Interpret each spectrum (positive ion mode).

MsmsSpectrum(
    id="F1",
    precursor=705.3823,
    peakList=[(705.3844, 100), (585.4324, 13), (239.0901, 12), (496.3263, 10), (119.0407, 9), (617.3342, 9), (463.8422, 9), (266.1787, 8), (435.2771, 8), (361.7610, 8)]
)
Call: Ion formula probably C36H58NaO12+. It comes off at 8.1 min.

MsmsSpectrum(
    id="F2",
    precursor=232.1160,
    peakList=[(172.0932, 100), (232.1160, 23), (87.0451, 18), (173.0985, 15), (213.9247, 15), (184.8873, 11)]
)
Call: Ion formula probably C10H18NO5+. Another ion of the same compound would help confirm this. Much of the strong signal is not assigned to this ion. It comes off at 8.1 min.

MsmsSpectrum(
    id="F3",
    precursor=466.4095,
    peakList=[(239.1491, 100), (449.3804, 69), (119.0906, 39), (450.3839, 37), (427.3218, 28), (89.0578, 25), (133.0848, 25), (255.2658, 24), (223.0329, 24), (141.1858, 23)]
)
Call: Ion formula probably C25H56NO6+. This scan alone may not settle the call. It comes off at 8.0 min.

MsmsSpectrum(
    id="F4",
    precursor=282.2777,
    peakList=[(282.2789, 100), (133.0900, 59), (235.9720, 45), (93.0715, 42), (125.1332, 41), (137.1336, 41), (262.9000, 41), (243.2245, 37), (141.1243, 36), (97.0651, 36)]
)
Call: Ion formula C18H36NO+; adduct and structure open. This scan alone may not settle the call. Much of the strong signal is not assigned to this ion. It comes off at 7.5 min.

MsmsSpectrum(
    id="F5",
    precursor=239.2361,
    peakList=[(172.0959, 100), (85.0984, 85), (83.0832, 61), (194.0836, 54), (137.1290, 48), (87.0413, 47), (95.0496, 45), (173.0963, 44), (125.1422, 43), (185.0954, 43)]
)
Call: Ion formula C16H31O+; adduct and structure open. This scan alone may not settle the call. Much of the strong signal is not assigned to this ion. It comes off at 8.0 min.

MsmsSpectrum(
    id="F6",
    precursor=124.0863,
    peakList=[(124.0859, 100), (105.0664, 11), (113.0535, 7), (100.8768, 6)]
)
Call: Ion formula probably C6H10N3+. This scan alone may not settle the call. It comes off at 7.7 min.

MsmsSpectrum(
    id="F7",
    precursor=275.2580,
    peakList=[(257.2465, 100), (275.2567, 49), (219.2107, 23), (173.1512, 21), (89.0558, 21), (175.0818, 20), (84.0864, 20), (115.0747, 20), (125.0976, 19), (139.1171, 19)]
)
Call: Ion formula C16H35O3+; adduct and structure open. Another ion of the same compound would help confirm this. It comes off at 7.9 min.

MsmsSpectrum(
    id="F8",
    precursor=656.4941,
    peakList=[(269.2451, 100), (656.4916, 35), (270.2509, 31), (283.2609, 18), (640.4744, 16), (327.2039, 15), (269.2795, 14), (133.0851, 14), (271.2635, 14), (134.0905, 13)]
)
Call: Ion formula probably C33H70NO11+. The call may need more than this one scan. It comes off at 7.5 min.
Fragment ions: 133.0851 C6H13O3+; 269.2451 C17H33O2+; 271.2635 C17H35O2+; 283.2609 C18H35O2+; 656.4916 C33H70NO11+ precursor

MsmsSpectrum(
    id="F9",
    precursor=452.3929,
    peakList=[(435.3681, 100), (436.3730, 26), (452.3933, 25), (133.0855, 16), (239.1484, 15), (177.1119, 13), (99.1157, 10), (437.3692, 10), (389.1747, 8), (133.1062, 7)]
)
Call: Ion C24H54NO6+, likely [M+NH4]+ of C24H50O6; structure open. This scan alone may not settle the call. It comes off at 7.6 min.
Structure candidates for C24H50O6 [M+NH4]+, most likely first: CCCCCCCCCCCCCCOCCOCCOCCOCCOCCO, p=47%; none of these, p=53%
Fragment ions: 99.1157 C7H15+; 239.1484 C10H23O6+; 435.3681 C24H51O6+ (NH3 lost); 452.3933 C24H54NO6+ precursor

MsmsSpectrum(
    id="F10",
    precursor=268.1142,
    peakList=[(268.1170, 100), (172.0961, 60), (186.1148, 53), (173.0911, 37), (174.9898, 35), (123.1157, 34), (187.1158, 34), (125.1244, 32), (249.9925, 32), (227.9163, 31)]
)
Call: Ion formula probably C11H19NNaO5+. This scan alone may not settle the call. Much of the strong signal is not assigned to this ion. It comes off at 8.1 min.

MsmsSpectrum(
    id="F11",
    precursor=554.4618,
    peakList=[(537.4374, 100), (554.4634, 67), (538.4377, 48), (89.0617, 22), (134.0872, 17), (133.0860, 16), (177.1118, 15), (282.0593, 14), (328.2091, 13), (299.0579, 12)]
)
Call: Ion formula probably C29H64NO8+. Another ion of the same compound would help confirm this. It comes off at 7.9 min.

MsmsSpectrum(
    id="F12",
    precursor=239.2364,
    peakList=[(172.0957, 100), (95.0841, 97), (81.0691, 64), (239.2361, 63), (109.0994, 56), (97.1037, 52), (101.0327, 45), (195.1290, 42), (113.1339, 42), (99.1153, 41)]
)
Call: Ion formula probably C16H31O+. Much of the strong signal is not assigned to this ion. It comes off at 7.9 min.

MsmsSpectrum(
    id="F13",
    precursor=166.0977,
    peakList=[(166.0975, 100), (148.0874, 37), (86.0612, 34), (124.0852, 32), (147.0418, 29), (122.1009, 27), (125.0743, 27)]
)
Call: Ion formula C8H12N3O+; adduct and structure open. This scan alone may not settle the call. It comes off at 8.1 min.

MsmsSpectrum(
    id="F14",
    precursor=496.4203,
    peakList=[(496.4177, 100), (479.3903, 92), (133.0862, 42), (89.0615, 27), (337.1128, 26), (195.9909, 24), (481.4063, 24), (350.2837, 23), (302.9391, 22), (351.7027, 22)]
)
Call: Ion formula probably C26H58NO7+. Much of the strong signal is not assigned to this ion. It comes off at 7.7 min.

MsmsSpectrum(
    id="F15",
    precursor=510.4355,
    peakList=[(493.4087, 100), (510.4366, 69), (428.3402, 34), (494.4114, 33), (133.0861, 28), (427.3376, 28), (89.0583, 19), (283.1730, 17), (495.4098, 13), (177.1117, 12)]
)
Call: Ion formula probably C27H60NO7+. Another ion of the same compound would help confirm this. It comes off at 7.9 min.
Fragment ions: 283.1730 C12H27O7+; 493.4087 C27H57O7+ (NH3 lost); 510.4366 C27H60NO7+ precursor

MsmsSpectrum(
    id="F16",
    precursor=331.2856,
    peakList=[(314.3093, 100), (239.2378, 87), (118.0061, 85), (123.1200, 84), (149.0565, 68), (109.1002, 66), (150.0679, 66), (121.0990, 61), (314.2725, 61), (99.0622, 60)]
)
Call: Ion formula C19H39O4+; adduct and structure open. This scan alone may not settle the call. Much of the strong signal is not assigned to this ion. It comes off at 7.5 min.

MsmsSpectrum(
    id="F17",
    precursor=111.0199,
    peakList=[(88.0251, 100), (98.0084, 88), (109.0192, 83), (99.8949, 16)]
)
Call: Ion formula probably C2H8O3P+. This scan alone may not settle the call. It comes off at 7.7 min.

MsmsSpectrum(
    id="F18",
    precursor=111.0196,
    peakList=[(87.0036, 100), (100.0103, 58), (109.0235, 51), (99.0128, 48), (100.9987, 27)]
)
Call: Ion formula probably C2H8O3P+. This scan alone may not settle the call. It comes off at 7.8 min.

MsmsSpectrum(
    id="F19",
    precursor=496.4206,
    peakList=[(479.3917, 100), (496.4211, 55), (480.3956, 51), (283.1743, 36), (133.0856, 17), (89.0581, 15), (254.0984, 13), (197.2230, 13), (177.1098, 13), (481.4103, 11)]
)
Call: Ion formula probably C26H58NO7+. It comes off at 7.6 min.
Structure candidates for C26H54O7 [M+NH4]+, most likely first: 3,6,9,12,15,18-Hexaoxadotriacontan-1-ol, CCCCCCCCCCCCCCOCCOCCOCCOCCOCCOCCO, p=38%; none of these, p=62%
Fragment ions: 283.1743 C12H27O7+; 479.3917 C26H55O7+ (NH3 lost); 496.4211 C26H58NO7+ precursor

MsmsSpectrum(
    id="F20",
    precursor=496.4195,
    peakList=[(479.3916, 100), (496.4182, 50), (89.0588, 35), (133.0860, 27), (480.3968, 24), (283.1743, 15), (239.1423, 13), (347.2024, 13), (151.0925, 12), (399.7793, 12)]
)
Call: Ion formula probably C26H58NO7+. This scan alone may not settle the call. It comes off at 7.6 min.
Structure candidates for C26H54O7 [M+NH4]+, most likely first: 3,6,9,12,15,18-Hexaoxadotriacontan-1-ol, CCCCCCCCCCCCCCOCCOCCOCCOCCOCCOCCO, p=30%; none of these, p=70%
Fragment ions: 283.1743 C12H27O7+; 479.3916 C26H55O7+ (NH3 lost); 496.4182 C26H58NO7+ precursor

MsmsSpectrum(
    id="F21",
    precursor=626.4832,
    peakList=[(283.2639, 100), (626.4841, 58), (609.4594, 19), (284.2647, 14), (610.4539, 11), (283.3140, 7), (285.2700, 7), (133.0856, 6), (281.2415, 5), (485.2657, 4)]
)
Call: Tentatively CCCCCCCCCCCCCCCC(=O)OCCOCCOCCOCCOCCOCCOCCOCCO or a related isomer (C32H64O10, [M+NH4]+). It comes off at 7.8 min.
Structure candidates for C32H64O10 [M+NH4]+, most likely first: CCCCCCCCCCCCCCCC(=O)OCCOCCOCCOCCOCCOCCOCCOCCO, p=69%; none of these, p=31%
Fragment ions: 133.0856 C6H13O3+; 283.2639 C18H35O2+; 609.4594 C32H65O10+ (NH3 lost); 610.4539 C31H64NO10+ (CH4 lost); 626.4841 C32H68NO10+ precursor

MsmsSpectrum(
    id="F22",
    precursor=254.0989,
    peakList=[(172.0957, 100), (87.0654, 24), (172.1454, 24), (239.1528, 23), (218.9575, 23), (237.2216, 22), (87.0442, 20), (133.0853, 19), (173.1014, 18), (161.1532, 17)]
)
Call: Low-mass fragments fit 87.0442 C4H7O2+. It comes off at 7.7 min.

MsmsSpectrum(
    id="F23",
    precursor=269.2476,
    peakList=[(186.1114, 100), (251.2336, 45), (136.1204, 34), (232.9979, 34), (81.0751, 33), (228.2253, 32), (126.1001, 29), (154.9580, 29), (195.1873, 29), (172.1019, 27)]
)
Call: Ion formula probably C17H33O2+. Much of the strong signal is not assigned to this ion. It comes off at 7.7 min.

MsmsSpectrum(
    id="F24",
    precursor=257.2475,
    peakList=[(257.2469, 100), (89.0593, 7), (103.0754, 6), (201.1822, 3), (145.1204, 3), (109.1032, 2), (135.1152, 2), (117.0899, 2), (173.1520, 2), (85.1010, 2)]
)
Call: Ion formula C16H33O2+; adduct and structure open. It comes off at 7.9 min.

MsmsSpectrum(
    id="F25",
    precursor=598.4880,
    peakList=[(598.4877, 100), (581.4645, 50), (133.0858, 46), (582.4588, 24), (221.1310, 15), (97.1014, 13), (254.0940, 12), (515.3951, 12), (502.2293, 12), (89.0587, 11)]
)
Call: Ion formula probably C31H68NO9+. This scan alone may not settle the call. It comes off at 7.9 min.

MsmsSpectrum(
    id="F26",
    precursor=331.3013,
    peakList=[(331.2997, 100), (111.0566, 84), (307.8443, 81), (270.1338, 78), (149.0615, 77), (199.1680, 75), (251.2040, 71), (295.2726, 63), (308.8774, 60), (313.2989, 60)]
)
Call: Low-mass fragments fit 111.0566 C5H7N2O+. It comes off at 8.1 min.

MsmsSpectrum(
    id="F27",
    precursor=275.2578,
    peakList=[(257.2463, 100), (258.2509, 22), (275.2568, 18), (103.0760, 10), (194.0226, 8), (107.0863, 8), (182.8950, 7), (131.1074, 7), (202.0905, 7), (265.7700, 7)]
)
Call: Ion C16H35O3+, likely [M+H]+ of C16H34O3; structure open. This scan alone may not settle the call. It comes off at 7.9 min.
Fragment ions: 103.0760 C5H11O2+; 107.0863 C8H11+; 131.1074 C7H15O2+; 257.2463 C16H33O2+ (H2O lost); 275.2568 C16H35O3+ precursor

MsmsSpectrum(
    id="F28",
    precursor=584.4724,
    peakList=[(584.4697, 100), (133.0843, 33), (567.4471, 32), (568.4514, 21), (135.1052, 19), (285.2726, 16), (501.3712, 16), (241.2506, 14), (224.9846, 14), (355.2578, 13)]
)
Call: Ion formula probably C30H66NO9+. It comes off at 7.6 min.

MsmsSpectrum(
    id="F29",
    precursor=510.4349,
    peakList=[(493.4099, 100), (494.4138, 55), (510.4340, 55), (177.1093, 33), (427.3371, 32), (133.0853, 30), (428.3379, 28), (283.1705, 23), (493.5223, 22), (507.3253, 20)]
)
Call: Ion formula C27H60NO7+; adduct and structure open. This scan alone may not settle the call. Much of the strong signal is not assigned to this ion. It comes off at 7.9 min.

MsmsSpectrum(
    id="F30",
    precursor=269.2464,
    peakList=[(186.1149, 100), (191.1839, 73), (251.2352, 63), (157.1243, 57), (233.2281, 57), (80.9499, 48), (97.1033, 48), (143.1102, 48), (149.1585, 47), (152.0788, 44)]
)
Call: Ion formula probably C17H33O2+. Much of the strong signal is not assigned to this ion. It comes off at 7.7 min.

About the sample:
Organism or sample type: Homo sapiens
Acquired on: maXis
Sample metadata: method: C18 positive ESI, maXis Q-TOF; treatment: personal products before study; material: skin swab, Face; clinical group: healthy; time: week 0
Project: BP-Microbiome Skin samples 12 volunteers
